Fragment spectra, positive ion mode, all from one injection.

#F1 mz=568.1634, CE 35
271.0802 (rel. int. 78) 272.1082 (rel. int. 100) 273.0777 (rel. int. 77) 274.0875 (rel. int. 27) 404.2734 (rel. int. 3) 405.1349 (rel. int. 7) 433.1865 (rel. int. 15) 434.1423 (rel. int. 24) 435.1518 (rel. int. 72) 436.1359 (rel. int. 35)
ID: Formula candidates: C29H30NO9S+ 0.47; C25H30NO14+ 0.09. RT 2725 s.

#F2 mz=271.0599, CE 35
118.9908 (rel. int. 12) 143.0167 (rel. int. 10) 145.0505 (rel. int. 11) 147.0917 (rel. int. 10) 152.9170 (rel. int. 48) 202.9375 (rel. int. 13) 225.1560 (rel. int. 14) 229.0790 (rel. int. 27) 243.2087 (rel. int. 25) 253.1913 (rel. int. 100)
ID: Unknown. RT 4119 s.

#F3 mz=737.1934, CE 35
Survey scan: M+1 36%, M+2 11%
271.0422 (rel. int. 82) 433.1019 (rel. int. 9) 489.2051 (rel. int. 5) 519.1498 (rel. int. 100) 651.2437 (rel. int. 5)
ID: Formula candidates: C28H44NaO17P2+ 0.23. RT 3034 s.

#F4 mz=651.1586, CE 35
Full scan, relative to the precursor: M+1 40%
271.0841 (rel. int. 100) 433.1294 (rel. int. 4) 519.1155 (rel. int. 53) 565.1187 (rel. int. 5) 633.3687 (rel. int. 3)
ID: Formula candidates: C26H35O17S+ 0.39. Neutral losses: C5H8O4 to 519.1155. RT 4595 s.

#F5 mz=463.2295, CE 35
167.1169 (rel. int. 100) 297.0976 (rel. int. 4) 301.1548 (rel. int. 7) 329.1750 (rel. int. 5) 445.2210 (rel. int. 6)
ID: Unassigned. RT 1705 s.

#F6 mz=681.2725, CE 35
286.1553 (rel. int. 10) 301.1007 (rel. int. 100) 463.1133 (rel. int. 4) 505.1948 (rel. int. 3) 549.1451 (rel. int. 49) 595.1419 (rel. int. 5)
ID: Unknown. The spectrum may be mixed. RT 2962 s.

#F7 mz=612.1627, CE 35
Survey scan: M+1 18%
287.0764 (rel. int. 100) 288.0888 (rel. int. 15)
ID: Tentative composition C27H31O16+. The selected precursor is its M+1 isotope peak. RT 1935 s.

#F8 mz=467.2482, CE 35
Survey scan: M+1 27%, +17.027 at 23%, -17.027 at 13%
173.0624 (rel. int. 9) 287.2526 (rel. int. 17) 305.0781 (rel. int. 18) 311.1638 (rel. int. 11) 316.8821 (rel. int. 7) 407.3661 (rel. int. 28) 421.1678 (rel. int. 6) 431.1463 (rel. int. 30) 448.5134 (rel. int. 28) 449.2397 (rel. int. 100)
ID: Formula candidates: C21H39O11+ 0.68. Top candidate: [M+H]+ of C21H38O11. RT 2497 s.

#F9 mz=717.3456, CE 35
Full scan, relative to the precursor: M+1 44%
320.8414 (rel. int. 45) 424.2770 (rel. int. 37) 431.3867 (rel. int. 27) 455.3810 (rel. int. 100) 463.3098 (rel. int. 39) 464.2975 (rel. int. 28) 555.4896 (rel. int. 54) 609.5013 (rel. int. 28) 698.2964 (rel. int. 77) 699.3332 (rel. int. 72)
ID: Tentative composition C36H54NaO13+. Much of the strong signal is not assigned to this ion. RT 4560 s.

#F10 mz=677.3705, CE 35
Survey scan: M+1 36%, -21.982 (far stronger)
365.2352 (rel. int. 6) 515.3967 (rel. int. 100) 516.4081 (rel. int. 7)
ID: Formula candidates: C35H60NaO7P2+ 0.42. RT 4751 s.

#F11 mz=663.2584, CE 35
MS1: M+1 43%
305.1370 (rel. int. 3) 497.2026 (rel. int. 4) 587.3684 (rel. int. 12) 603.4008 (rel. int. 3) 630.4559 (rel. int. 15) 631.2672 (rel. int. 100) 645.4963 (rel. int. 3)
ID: Formula candidates: C32H43N2O11S+ 0.09. RT 3931 s.

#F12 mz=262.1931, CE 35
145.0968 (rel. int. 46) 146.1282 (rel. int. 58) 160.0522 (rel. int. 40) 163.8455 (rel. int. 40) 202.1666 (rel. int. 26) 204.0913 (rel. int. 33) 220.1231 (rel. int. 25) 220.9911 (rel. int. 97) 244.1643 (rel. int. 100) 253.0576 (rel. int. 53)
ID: By mass alone: 146.1282 C6H16N3O+. RT 4569 s.

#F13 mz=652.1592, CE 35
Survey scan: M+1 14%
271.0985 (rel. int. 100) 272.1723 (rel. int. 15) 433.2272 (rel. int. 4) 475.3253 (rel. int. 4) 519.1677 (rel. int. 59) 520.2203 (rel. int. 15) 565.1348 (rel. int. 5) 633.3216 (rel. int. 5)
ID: The ion is C29H31O17+. The selected precursor is its M+1 isotope peak. RT 4044 s.

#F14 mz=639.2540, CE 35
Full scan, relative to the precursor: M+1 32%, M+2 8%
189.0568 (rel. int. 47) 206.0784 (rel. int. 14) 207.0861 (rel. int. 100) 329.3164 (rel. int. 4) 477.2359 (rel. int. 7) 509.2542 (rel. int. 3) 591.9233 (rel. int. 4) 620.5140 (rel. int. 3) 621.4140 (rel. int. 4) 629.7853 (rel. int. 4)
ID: Formula candidates: C33H39N2O11+ 0.10. RT 2000 s.

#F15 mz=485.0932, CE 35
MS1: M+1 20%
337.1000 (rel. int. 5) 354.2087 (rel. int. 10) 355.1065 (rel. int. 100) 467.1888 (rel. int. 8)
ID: Formula candidates: C28H16F3N2OS+ 0.35. RT 1487 s.

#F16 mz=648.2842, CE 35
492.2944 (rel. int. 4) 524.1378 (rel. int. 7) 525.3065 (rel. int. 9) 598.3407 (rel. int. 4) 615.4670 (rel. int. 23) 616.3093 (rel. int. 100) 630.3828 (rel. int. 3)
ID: Unknown. RT 3628 s.

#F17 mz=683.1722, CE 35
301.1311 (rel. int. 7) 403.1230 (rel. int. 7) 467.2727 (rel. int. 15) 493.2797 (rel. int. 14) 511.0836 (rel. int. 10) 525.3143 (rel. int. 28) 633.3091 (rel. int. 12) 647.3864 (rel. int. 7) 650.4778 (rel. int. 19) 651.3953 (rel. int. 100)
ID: Tentative composition C30H33O18+. The selected precursor is its M+2 isotope peak. The spectrum may be mixed. RT 2939 s.

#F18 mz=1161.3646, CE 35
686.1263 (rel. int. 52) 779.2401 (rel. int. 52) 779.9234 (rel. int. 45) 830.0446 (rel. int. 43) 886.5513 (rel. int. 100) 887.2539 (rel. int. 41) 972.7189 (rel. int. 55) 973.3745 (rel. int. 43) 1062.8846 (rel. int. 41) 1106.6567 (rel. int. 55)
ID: Tentative composition C54H65O28+. Much of the strong signal is not assigned to this ion. The spectrum may be mixed. RT 3714 s.

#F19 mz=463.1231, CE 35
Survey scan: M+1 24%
301.0909 (rel. int. 100)[C13H17O8+]
ID: Tentative composition C22H23O11+. RT 2144 s.

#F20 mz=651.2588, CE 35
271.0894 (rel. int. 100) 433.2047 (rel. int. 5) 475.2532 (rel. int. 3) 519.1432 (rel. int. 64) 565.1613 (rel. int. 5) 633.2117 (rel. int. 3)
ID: Formula candidates: C31H43N2O11S+ 0.10. The spectrum may be mixed. RT 3191 s.

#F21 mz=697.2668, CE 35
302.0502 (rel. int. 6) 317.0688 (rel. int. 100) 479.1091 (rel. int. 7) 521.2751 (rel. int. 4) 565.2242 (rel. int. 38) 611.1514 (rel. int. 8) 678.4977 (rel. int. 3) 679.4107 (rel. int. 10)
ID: Neutral losses: C5H8O4 to 565.2242. The spectrum may be mixed. RT 2778 s.

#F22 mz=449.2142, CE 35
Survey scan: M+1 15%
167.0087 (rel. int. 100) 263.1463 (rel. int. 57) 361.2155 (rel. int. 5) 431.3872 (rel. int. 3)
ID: No confident match or formula. RT 1633 s.

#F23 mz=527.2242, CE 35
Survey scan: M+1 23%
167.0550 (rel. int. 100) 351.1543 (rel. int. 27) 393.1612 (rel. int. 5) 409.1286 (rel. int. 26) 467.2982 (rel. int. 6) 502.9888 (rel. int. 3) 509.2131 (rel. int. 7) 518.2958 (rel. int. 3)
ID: Formula candidates: C24H35N2O11+ 0.35. RT 1711 s.

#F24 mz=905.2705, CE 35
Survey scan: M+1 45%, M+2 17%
289.1399 (rel. int. 6) 291.0199 (rel. int. 9)[C6H11O13+] 435.1780 (rel. int. 28) 453.2350 (rel. int. 100)[C20H37O11+] 599.2615 (rel. int. 10)[C36H39O8+] 705.4120 (rel. int. 9) 723.3881 (rel. int. 9) 741.3091 (rel. int. 32) 869.4037 (rel. int. 18) 887.3486 (rel. int. 42)
ID: Tentative composition C42H49O22+. RT 3360 s.

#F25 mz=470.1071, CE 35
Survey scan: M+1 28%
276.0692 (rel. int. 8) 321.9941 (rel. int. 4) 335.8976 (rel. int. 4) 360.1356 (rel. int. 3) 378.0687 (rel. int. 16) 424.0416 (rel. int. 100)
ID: Formula candidates: C15H24N3O12S+ 0.11. RT 1307 s.

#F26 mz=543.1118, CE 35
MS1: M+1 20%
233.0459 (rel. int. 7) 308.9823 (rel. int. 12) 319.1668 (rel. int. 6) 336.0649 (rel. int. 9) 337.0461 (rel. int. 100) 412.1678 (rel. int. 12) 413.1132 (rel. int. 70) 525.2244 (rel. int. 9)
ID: Formula candidates: C16H30N2NaO13P2+ 0.09. RT 1515 s.

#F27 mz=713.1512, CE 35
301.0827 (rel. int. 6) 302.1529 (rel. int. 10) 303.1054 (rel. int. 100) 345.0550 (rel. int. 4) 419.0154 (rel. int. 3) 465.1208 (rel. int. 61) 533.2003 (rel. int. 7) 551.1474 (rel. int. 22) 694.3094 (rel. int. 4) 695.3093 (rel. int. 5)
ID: Formula candidates: C25H33N2O22+ 0.25. RT 2132 s.

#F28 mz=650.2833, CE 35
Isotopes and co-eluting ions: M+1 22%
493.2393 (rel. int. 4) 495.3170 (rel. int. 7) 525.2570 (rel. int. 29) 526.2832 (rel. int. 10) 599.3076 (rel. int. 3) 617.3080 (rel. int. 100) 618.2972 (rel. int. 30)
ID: Formula candidates: C36H42F2N3O4S+ 0.24. RT 3545 s.

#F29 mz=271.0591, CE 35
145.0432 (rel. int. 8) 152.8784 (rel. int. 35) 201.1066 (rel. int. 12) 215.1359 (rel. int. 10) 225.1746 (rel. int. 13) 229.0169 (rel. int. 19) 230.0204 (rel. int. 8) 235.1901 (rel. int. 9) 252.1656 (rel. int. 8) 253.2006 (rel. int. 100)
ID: Tentative composition C15H11O5+. May be an in-source fragment. Much of the strong signal is not assigned to this ion. RT 4827 s.

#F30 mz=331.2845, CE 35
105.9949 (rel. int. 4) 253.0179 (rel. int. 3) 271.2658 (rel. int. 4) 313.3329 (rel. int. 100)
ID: Tentative composition C19H39O4+. This scan alone may not settle the call. Much of the strong signal is not assigned to this ion. RT 4864 s.

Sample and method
Listed for the study as a whole: Petroselinum crispum, blank sample
Instrument: LTQ-FT (Thermo Fisher Scientific)
This injection: treatment: cultivation shelf grown, 15N labeled; organism: Petroselinum crispum; cultivar: Paramount; tissue: shoot
Dataset: LC-MS analysis of parsley
Accession: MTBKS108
